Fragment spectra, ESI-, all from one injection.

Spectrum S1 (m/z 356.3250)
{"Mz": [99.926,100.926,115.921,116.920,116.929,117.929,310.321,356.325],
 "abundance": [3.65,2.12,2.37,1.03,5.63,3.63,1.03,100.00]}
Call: Tentative composition C22H43O3-. The selected precursor is its M+1 isotope peak.

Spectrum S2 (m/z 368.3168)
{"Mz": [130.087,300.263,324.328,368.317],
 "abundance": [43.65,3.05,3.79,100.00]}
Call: [M-H]- of C22H43NO3; a weak lead is Leu-C16:0, CCCCCCCCCCCCCCCC(=O)NC(CC(C)C)C(=O)O or something close to it. Likely class: Carboxylic acids and derivatives.
Fragment ions: m/z 130.087 C6H12NO2-; m/z 324.328 C21H42NO- (CO2 lost); m/z 368.317 precursor
Ranked candidates for C22H43NO3 [M-H]-: Leu-C16:0, CCCCCCCCCCCCCCCC(=O)NC(CC(C)C)C(=O)O: 51%; N-Palmitoyl isoleucine, CCCCCCCCCCCCCCCC(=O)NC(C(=O)O)C(C)CC: 14%; 6-(hexadecanoylamino)hexanoic acid, CCCCCCCCCCCCCCCC(=O)NCCCCCC(=O)O: 9%; 2-(hexadecanoylamino)hexanoic acid, CCCCCCCCCCCCCCCC(=O)NC(CCCC)C(=O)O: 4%; not listed: 22%

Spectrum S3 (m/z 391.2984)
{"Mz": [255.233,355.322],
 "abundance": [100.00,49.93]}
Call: Tentative composition C22H44ClO3-. Likely class: Fatty Acyls.
Fragment ions: m/z 255.233 C16H31O2- (C6H13ClO lost); m/z 355.322 C22H43O3- (HCl lost)

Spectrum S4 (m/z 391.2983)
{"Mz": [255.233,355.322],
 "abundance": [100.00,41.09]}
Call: Tentative composition C22H44ClO3-. Likely class: Fatty Acyls.
Fragment ions: m/z 255.233 C16H31O2- (C6H13ClO lost); m/z 355.322 C22H43O3- (HCl lost)

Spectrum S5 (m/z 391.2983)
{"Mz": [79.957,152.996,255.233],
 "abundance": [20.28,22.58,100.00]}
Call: C22H44ClO3-; most likely C22H44O3 as [M+Cl]-. No structure assigned. Likely class: Fatty Acyls. This ion alone may not settle the call.
Fragment ions: m/z 255.233 C16H31O2- (C6H13ClO lost)

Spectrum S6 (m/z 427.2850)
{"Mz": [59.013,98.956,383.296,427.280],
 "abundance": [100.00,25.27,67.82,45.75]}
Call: C27H39O4-; most likely C27H40O4 as [M-H]-. No structure assigned.
Fragment ions: m/z 59.013 C2H3O2-; m/z 383.296 C26H39O2- (CO2 lost)
Ranked candidates for C27H40O4 [M-H]-: CC(=O)OC1CC2C3(C)CCCC(C)(C)C3CCC2(C)C2CC=C(C=O)C(C=O)C12C: 16%; 12-deacetoxyscalarin 19-acetate, CC(=O)OC1OC(=O)C2=CCC3C(C)(CCC4C5(C)CCCC(C)(C)C5CCC34C)C21: 6%; not listed: 78%

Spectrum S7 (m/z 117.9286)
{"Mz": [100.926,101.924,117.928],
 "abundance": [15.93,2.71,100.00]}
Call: Likely inorganic or metal-containing ion. A better scan would help confirm this.

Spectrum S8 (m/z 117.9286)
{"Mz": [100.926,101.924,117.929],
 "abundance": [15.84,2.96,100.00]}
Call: Likely inorganic or metal-containing ion. A better scan would help confirm this.

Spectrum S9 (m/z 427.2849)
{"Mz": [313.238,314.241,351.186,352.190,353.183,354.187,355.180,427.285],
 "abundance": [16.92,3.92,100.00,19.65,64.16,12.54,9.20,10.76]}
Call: Ion formula C27H39O4-; adduct and structure open. A better scan would help confirm this. Much of the strong signal is not assigned to this ion.

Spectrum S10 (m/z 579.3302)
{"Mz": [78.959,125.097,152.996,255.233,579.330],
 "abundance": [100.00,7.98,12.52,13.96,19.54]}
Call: Probably PA 25:1;O2, C28H53O10P, as [M-H]-.
Fragment ions: m/z 78.959 O3P-; m/z 125.097 C8H13O-; m/z 152.996 C3H6O5P-; m/z 255.233 C16H31O2-; m/z 579.330 precursor

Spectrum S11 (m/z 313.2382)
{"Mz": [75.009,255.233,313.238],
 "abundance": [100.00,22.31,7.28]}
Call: [M-H]- of C18H34O4; a weak lead is 2-hexadecanoyloxyacetic acid, CCCCCCCCCCCCCCCC(=O)OCC(=O)O or something close to it.
Fragment ions: m/z 75.009 C2H3O3-; m/z 255.233 C16H31O2- (C2H2O2 lost); m/z 313.238 precursor
Ranked candidates for C18H34O4 [M-H]-: 2-hexadecanoyloxyacetic acid, CCCCCCCCCCCCCCCC(=O)OCC(=O)O: 51%; not listed: 49%

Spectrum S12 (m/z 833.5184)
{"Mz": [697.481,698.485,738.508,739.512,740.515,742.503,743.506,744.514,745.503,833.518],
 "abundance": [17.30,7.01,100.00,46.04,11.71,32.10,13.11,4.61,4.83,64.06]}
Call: Ion formula C43H78O13P-; adduct and structure open. A better scan would help confirm this.

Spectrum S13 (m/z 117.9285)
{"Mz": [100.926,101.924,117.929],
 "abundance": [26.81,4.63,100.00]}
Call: Likely inorganic or metal-containing ion. A better scan would help confirm this.

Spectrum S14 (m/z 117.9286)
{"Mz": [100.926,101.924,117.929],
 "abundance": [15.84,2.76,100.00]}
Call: Likely inorganic or metal-containing ion. A better scan would help confirm this.

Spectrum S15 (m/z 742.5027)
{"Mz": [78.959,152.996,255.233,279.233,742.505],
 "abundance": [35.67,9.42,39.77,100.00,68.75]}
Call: C40H73NO9P-; most likely C40H74NO9P as [M-H]-. No structure assigned. Likely class: Glycerophospholipids.
Fragment ions: m/z 78.959 O3P-; m/z 152.996 C3H6O5P-; m/z 255.233 C16H31O2-; m/z 279.233 C18H31O2-; m/z 742.505 precursor
Ranked candidates for C40H74NO9P [M-H]-: CCCCCC=CCC=CCCCCCCCC(=O)OC(COC(=O)CCCCCCCCCCCCCCC)COP(=O)(O)OCCNC=O (in silico): 6%; CCCCCC=CCC=CCCCCCCCC(=O)OC(COC(=O)CCCCCCCCCCCCCCC)COP(=O)(O)OCC(N)C=O (in silico): 3%; not listed: 91%

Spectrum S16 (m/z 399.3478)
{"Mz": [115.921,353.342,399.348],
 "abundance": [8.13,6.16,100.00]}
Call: Tentative composition C24H47O4-.

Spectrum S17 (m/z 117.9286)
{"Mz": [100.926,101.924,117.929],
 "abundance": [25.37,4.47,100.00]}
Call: Likely inorganic or metal-containing ion. A better scan would help confirm this.

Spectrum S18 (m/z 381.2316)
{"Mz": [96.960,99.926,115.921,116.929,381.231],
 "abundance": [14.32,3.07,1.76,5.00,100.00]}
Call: C18H37O6S-; most likely C18H38O6S as [M-H]-. No structure assigned. Likely class: Organic sulfuric acids and derivatives.
Fragment ions: m/z 96.960 HO4S-; m/z 381.231 precursor

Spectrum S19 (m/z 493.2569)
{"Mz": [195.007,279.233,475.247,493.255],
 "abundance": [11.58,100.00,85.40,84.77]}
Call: C23H42O9P-; most likely C23H43O9P as [M-H]-. No structure assigned.
Fragment ions: m/z 195.007 C5H8O6P-; m/z 279.233 C18H31O2-; m/z 475.247 C23H40O8P- (H2O lost); m/z 493.255 precursor
Ranked candidates for C23H43O9P [M-H]-: CCCCCC=CCC=CCCCCCCCC(=O)OCC(O)COP(=O)(O)OCC(O)O (in silico): 14%; CCCCCC=CCC=CCCCCCCCC(=O)OC(C(O)CO)C(O)COP(=O)(O)O (in silico): 4%; not listed: 82%

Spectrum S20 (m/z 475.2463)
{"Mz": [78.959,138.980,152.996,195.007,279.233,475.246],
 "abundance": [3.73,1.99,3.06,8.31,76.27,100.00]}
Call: Probably PA 20:2, C23H41O8P, as [M-H]-. A better scan would help confirm this.
Fragment ions: m/z 78.959 O3P-; m/z 152.996 C3H6O5P-; m/z 195.007 C5H8O6P-; m/z 279.233 C18H31O2- (C5H9O6P lost); m/z 475.246 precursor

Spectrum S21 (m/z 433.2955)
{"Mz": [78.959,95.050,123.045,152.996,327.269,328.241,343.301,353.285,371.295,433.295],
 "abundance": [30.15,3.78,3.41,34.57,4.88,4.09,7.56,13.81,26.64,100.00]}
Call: Fragments with one fitting formula: 123.045 C7H7O2-, 95.050 C6H7O-.

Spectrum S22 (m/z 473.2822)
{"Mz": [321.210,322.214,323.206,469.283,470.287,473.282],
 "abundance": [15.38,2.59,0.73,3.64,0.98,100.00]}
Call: Ion formula C28H42O4P-; adduct and structure open. A better scan would help confirm this.

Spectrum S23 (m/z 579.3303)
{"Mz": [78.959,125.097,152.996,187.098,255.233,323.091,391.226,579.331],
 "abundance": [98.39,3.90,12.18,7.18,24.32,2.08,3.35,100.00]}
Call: Probably PA 25:1;O2, C28H53O10P, as [M-H]-.
Fragment ions: m/z 78.959 O3P-; m/z 152.996 C3H6O5P-; m/z 187.098 C9H15O4-; m/z 255.233 C16H31O2-; m/z 579.331 precursor

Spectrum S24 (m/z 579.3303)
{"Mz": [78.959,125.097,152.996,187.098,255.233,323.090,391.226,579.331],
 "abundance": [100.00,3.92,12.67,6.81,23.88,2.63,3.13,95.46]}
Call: Probably PA 25:1;O2, C28H53O10P, as [M-H]-.
Fragment ions: m/z 78.959 O3P-; m/z 152.996 C3H6O5P-; m/z 187.098 C9H15O4-; m/z 255.233 C16H31O2-; m/z 579.331 precursor

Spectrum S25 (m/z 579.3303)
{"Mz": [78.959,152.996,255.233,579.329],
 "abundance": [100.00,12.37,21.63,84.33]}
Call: Probably PA 25:1;O2, C28H53O10P, as [M-H]-.
Fragment ions: m/z 78.959 O3P-; m/z 152.996 C3H6O5P-; m/z 255.233 C16H31O2-; m/z 579.329 precursor

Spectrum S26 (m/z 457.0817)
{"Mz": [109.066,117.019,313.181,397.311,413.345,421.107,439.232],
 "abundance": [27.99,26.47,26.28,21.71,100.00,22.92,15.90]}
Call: Fragments with one fitting formula: 117.019 C4H5O4-, 109.066 C7H9O-.

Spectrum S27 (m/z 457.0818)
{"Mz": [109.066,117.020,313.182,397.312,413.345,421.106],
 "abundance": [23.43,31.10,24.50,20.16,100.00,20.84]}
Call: Neutral losses: HCl to 421.106. Fragments with one fitting formula: 117.020 C4H5O4-, 109.066 C7H9O-.

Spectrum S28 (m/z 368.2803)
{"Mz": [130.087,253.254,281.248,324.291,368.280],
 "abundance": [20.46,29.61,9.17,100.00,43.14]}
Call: C21H38NO4-; most likely C21H39NO4 as [M-H]-. No structure assigned.
Fragment ions: m/z 130.087 C6H12NO2-; m/z 253.254 C17H33O- (C4H5NO3 lost); m/z 281.248 C18H33O2- (C3H5NO2 lost); m/z 324.291 C20H38NO2- (CO2 lost); m/z 368.280 precursor

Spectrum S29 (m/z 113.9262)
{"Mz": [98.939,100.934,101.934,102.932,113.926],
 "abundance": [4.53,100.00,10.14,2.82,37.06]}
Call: Likely inorganic or metal-containing ion.

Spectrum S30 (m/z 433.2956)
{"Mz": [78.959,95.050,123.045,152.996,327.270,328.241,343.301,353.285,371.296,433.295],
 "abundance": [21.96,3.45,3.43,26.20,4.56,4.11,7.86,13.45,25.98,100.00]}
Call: Fragments with one fitting formula: 123.045 C7H7O2-, 95.050 C6H7O-.
